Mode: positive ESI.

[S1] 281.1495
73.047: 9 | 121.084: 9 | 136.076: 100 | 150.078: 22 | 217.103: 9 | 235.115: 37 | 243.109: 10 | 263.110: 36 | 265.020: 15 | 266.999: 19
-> Likely formula C14H20N2O4 ([M+H]+, ion C14H21N2O4+). The spectrum may be mixed. tR 3.9 min. Energy setting: 32.

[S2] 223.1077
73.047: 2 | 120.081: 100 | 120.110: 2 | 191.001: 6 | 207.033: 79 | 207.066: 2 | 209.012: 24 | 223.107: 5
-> Ion formula C11H15N2O3+; adduct and structure open. The spectrum may be mixed. tR 4.0 min. Energy setting: 32.

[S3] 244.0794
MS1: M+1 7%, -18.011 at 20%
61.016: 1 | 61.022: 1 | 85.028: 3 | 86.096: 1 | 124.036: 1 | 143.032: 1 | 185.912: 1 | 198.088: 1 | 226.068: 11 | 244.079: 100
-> [M+Na]+ of C8H15NO6; a weak lead is N-acetylglucosamine, CC(=O)NC1C(O)OC(CO)C(O)C1O or something close to it. Class: Organooxygen compounds. Estimated probability 0.54. tR 4.0 min. Energy setting: 32.
Fragment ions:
m/z 85.028 C4H5O2+ (loss of C4H10NNaO4)
m/z 86.096 C5H12N+ (loss of C3H3NaO6)
m/z 143.032 C4H8NaO4+ (loss of C4H7NO2)
m/z 226.068 C8H13NNaO5+ (loss of H2O)
m/z 244.079 C8H15NNaO6+ (precursor)
Candidates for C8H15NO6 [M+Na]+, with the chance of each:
N-acetylglucosamine, CC(=O)NC1C(O)OC(CO)C(O)C1O (0.16)
N-Acetyl-D-Mannosamine, CC(=O)NC(C=O)C(O)C(O)C(O)CO (0.07)
2-ethanimidoyl-6-(hydroxymethyl)oxane-2,3,4,5-tetrol, CC(=N)C1(O)OC(CO)C(O)C(O)C1O (0.04)
CN(C=O)C1C(O)OC(CO)C(O)C1O (0.04)
none of these (0.69)

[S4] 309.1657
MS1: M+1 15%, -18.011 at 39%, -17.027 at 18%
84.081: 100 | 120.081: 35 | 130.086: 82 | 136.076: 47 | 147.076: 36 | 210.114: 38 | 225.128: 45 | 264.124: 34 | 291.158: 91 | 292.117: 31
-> Low-mass fragments fit 147.076 C5H11N2O3+, 130.086 C6H12NO2+, 84.081 C5H10N+. Formula: undetermined. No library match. tR 4.0 min. Energy setting: 32.

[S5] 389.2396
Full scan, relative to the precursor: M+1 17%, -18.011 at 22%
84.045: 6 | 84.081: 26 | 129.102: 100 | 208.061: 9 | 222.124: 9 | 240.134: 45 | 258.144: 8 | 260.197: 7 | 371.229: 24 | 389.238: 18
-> [M+H]+ of C17H32N4O6; a weak lead is Glu-Lys-Leu, CC(C)CC(NC(=O)C(CCCCN)NC(=O)C(N)CCC(=O)O)C(=O)O or something close to it. Estimated probability 0.50. tR 4.0 min. Energy setting: 32.
Fragment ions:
m/z 84.045 C4H6NO+
m/z 84.081 C5H10N+
m/z 129.102 C6H13N2O+
m/z 208.061 C10H10NO4+ (loss of C7H23N3O2)
m/z 240.134 C11H18N3O3+ (loss of C6H15NO3)
m/z 260.197 C12H26N3O3+ (loss of C5H7NO3)
m/z 371.229 C17H31N4O5+ (loss of H2O)
m/z 389.238 C17H33N4O6+ (precursor)
Candidates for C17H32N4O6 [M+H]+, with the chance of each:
Glu-Lys-Leu, CC(C)CC(NC(=O)C(CCCCN)NC(=O)C(N)CCC(=O)O)C(=O)O (0.08)
Glu-Lys-Ile, CCC(C)C(NC(=O)C(CCCCN)NC(=O)C(N)CCC(=O)O)C(=O)O (0.05)
none of these (0.87)

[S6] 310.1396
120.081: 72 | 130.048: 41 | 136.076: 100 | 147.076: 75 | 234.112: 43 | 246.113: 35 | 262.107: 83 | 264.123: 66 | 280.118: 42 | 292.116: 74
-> Likely formula C14H19N3O5 ([M+H]+, ion C14H20N3O5+). Estimated probability 0.77. The spectrum may be mixed. tR 4.0 min. Energy setting: 32.
Fragment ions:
m/z 120.081 C8H10N+ (loss of C6H10N2O5)
m/z 136.076 C8H10NO+ (loss of C6H10N2O4)
m/z 147.076 C5H11N2O3+ (loss of C9H9NO2)
m/z 234.112 C13H16NO3+ (loss of CH4N2O2)
Candidates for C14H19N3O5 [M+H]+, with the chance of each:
tyrosylglutamine, NC(=O)CCC(NC(=O)C(N)Cc1ccc(O)cc1)C(=O)O (0.49)
none of these (0.51)

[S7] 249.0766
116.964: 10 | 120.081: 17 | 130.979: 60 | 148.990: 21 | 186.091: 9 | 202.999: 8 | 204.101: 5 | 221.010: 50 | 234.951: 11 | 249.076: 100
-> Formula: undetermined. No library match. The spectrum may be mixed. tR 4.0 min. Energy setting: 32.

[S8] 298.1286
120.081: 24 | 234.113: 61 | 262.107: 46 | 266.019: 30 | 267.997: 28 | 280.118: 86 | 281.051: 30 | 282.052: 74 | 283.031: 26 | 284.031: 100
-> Tentative composition C14H20NO6+. Much of the strong signal is not assigned to this ion. The spectrum may be mixed. tR 4.0 min. Energy setting: 32.

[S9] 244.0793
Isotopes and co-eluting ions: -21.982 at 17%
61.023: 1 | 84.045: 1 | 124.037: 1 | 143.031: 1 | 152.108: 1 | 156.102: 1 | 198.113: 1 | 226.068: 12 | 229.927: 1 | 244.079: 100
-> Tentatively N-Acetyl-D-Mannosamine, CC(=O)NC(C=O)C(O)C(O)C(O)CO (C8H15NO6, [M+Na]+). Class: Organooxygen compounds. Estimated probability 0.66. tR 4.1 min. Energy setting: 32.
Fragment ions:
m/z 84.045 C4H6NO+ (loss of C4H9NaO5)
m/z 124.037 C4H7NNaO2+ (loss of C4H8O4)
m/z 143.031 C4H8NaO4+ (loss of C4H7NO2)
m/z 226.068 C8H13NNaO5+ (loss of H2O)
m/z 244.079 C8H15NNaO6+ (precursor)
Candidates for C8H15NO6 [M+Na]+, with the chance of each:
N-Acetyl-D-Mannosamine, CC(=O)NC(C=O)C(O)C(O)C(O)CO (0.66)
N-acetylglucosamine, CC(=O)NC1C(O)OC(CO)C(O)C1O (0.07)
none of these (0.27)

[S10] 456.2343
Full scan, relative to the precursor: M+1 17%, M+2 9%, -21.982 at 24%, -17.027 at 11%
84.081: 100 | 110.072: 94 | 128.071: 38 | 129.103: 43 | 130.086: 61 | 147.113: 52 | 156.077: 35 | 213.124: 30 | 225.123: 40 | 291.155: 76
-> Candidate ion formulas, none certain: C21H34N3O8+ (96% of fragment height). The first would be C21H33N3O8 as [M+H]+. If C21H34N3O8+: fragments: 291.155 C12H23N2O6+, 225.123 C11H17N2O3+, 213.124 C10H17N2O3+, 156.077 C6H10N3O2+, 147.113 C6H15N2O2+, 130.086 C6H12NO2+, 129.103 C6H13N2O+, 128.071 C6H10NO2+, 110.072 C5H8N3+, 84.081 C5H10N+. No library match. tR 4.1 min. Energy setting: 32.

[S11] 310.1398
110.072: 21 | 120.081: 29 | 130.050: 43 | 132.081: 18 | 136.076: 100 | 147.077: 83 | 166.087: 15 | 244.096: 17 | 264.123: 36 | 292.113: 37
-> Candidate ion formulas, none certain: C14H20N3O5+ (73% of fragment height). The first would be C14H19N3O5 as [M+H]+. If C14H20N3O5+: assigned ions: 166.087 C9H12NO2+, 147.077 C5H11N2O3+, 136.076 C8H10NO+, 132.081 C9H10N+, 130.050 C5H8NO3+, 120.081 C8H10N+, 110.072 C5H8N3+. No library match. The spectrum may be mixed. tR 4.1 min. Energy setting: 32.

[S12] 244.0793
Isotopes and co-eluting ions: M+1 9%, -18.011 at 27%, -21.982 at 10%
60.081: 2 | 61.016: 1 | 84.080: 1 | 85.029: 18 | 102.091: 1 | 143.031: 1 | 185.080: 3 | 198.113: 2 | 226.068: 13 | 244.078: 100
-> Neutral losses: H2O to 226.068. Candidate ion formulas, none certain: C8H15NNaO6+ (57% of fragment height). The first would be C8H15NO6 as [M+Na]+. If C8H15NNaO6+: peaks explained: 226.068 C8H13NNaO5+, 102.091 C5H12NO+, 85.029 C4H5O2+, 84.080 C5H10N+, 60.081 C3H10N+. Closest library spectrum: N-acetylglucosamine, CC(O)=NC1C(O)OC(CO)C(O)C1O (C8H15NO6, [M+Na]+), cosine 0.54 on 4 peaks; too weak to name it. tR 4.2 min. Energy setting: 32.

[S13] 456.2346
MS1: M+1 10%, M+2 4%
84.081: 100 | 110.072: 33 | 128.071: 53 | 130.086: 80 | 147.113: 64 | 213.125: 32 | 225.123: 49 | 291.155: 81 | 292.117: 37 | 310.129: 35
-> Low-mass fragments fit 147.113 C6H15N2O2+, 130.086 C6H12NO2+, 128.071 C6H10NO2+, 84.081 C5H10N+. Candidate ion formulas, none certain: C21H34N3O8+ (87% of fragment height). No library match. tR 4.2 min. Energy setting: 32.

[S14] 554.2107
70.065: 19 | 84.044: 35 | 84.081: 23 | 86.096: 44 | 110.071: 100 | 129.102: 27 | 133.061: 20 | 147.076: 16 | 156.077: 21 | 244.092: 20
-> Likely formula C23H31N5O11 ([M+H]+, ion C23H32N5O11+). This scan alone may not settle the call. Estimated probability 0.89. The spectrum may be mixed. tR 4.2 min. Energy setting: 32.
Fragment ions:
m/z 70.065 C4H8N+
m/z 84.044 C4H6NO+
m/z 84.081 C5H10N+
m/z 86.096 C5H12N+
m/z 110.071 C5H8N3+
m/z 129.102 C6H13N2O+
m/z 133.061 C4H9N2O3+
m/z 147.076 C5H11N2O3+
m/z 156.077 C6H10N3O2+
Candidates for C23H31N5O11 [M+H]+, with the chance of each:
NC(=O)CCC(NC(=O)C(N)CC(=O)O)C(=O)NC(CCC(=O)O)C(=O)NC(Cc1ccc(O)cc1)C(=O)O (in silico) (0.12)
none of these (0.88)

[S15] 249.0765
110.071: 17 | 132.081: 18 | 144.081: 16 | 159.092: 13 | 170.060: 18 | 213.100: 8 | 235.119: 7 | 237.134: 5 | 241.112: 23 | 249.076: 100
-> Neutral losses: HCl to 213.100. Low-mass fragments fit 144.081 C10H10N+, 110.071 C5H8N3+. Formula: undetermined. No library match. The spectrum may be mixed. tR 4.2 min. Energy setting: 32.

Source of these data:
Organism or sample type: Homo sapiens
MS platform: Thermo Q Exactive HF-X Orbitrap
Birth outcome: Not-live birth
Material: seminal plasma
Clinical group: low semen quality
This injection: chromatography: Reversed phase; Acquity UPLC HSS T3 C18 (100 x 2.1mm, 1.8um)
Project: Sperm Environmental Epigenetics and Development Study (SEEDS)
